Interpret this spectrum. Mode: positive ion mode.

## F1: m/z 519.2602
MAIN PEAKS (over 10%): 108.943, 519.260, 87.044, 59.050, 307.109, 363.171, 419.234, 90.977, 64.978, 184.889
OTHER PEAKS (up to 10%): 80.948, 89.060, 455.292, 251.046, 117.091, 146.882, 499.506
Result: Low-mass fragments fit 89.060 C4H9O2+, 87.044 C4H7O2+, 59.050 C3H7O+. Eluted at 5.3 min.

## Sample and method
MS platform: Q Exactive
Method: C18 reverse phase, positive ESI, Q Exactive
Run type: blank
Tags: SEED, untargeted metabolomics, fecal
MassIVE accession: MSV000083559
